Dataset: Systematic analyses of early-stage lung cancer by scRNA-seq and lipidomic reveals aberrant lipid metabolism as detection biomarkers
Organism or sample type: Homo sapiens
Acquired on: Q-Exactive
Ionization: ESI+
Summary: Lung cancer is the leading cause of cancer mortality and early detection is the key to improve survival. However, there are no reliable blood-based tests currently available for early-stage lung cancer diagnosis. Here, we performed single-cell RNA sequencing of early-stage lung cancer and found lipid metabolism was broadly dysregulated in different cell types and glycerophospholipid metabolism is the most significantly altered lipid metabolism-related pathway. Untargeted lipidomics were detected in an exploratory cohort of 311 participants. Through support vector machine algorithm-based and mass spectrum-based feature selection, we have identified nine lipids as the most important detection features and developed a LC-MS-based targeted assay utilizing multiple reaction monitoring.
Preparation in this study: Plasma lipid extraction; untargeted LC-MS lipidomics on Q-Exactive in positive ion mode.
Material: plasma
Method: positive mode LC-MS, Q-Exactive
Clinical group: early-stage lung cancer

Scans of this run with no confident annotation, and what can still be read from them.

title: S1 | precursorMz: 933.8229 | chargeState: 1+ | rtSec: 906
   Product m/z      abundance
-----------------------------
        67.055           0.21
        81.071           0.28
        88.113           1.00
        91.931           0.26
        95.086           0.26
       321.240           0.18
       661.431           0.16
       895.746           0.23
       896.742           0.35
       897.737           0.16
Tentative composition C57H109N2O7+. Another ion of the same compound would help confirm this.

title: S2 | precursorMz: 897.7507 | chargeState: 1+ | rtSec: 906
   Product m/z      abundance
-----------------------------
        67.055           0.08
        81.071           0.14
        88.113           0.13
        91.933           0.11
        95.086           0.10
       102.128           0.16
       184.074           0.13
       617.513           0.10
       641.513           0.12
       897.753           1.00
Low-mass fragments fit 102.128 C6H16N+, 88.113 C5H14N+, 81.071 C6H9+.

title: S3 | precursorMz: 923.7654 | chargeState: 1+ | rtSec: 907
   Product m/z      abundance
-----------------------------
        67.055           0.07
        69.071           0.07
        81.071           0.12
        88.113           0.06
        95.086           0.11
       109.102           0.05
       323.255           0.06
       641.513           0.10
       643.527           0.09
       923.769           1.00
Tentative composition C54H104N2O7P+. Another ion of the same compound would help confirm this.

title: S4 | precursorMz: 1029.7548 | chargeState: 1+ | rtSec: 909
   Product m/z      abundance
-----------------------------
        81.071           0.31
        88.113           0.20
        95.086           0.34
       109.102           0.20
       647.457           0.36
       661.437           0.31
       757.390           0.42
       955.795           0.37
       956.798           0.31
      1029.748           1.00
Low-mass fragments fit 109.102 C8H13+, 95.086 C7H11+, 81.071 C6H9+.

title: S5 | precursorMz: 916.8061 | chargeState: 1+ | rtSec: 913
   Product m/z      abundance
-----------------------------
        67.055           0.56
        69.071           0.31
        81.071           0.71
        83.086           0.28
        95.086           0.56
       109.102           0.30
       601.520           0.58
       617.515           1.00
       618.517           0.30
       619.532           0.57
C57H106NO7+; most likely C57H102O7 as [M+NH4]+. No structure assigned. Class: Glycerolipids.

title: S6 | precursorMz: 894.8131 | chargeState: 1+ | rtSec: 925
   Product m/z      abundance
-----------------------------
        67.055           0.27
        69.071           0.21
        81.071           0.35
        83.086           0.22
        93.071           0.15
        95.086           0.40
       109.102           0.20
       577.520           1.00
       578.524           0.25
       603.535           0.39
Fragment formulas: 577.520 C37H69O4+, 95.086 C7H11+. C55H108NO7+; most likely C55H104O7 as [M+NH4]+. No structure assigned. Class: Glycerolipids.

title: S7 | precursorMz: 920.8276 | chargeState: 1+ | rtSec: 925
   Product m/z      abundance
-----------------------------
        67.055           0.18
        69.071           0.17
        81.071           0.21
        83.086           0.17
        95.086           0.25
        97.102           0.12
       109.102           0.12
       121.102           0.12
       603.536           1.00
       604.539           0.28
Low-mass fragments fit 95.086 C7H11+, 81.071 C6H9+, 67.055 C5H7+. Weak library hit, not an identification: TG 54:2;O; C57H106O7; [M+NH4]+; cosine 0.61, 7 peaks.

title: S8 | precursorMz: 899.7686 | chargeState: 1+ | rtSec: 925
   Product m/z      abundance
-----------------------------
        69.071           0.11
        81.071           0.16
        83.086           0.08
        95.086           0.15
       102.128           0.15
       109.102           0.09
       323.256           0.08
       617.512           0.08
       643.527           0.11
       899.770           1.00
Low-mass fragments fit 102.128 C6H16N+, 95.086 C7H11+, 81.071 C6H9+.

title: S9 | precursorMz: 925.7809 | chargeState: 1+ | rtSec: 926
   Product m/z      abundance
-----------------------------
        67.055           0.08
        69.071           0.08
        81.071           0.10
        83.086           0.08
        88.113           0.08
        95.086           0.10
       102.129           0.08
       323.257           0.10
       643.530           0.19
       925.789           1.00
Low-mass fragments fit 95.086 C7H11+, 88.113 C5H14N+, 81.071 C6H9+.

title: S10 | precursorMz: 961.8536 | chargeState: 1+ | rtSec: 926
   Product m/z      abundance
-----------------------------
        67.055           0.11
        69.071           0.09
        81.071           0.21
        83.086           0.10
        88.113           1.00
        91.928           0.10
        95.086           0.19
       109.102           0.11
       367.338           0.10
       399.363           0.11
Low-mass fragments fit 95.086 C7H11+, 88.113 C5H14N+, 81.071 C6H9+.

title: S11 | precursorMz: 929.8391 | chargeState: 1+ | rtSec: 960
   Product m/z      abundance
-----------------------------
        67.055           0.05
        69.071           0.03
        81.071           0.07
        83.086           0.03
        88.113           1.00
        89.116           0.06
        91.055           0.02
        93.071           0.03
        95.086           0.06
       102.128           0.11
Low-mass fragments fit 102.128 C6H16N+, 88.113 C5H14N+, 81.071 C6H9+.

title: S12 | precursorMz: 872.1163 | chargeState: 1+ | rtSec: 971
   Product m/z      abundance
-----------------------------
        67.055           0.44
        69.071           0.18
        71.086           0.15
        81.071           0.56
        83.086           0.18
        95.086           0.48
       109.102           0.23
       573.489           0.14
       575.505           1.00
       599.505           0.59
Low-mass fragments fit 95.086 C7H11+, 81.071 C6H9+, 67.055 C5H7+.

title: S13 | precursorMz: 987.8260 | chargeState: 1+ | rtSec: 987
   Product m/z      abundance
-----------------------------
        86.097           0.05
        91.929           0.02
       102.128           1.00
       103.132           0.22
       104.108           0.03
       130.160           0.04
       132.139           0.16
Low-mass fragments fit 132.139 C7H18NO+, 102.128 C6H16N+, 86.097 C5H12N+.

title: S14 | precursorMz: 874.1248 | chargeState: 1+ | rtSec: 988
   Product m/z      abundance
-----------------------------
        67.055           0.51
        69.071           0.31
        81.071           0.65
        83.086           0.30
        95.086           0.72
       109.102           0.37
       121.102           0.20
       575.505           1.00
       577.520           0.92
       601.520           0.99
Low-mass fragments fit 95.086 C7H11+, 81.071 C6H9+, 67.055 C5H7+.

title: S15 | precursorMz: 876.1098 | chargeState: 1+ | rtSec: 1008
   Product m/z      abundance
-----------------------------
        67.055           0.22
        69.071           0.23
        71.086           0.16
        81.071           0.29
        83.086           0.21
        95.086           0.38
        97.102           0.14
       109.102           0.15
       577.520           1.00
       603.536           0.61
Low-mass fragments fit 95.086 C7H11+, 81.071 C6H9+, 69.071 C5H9+.

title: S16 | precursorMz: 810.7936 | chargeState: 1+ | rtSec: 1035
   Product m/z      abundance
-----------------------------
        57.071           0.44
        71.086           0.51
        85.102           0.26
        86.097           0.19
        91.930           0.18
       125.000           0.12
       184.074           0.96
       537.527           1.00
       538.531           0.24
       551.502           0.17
Low-mass fragments fit 85.102 C6H13+, 71.086 C5H11+, 57.071 C4H9+.
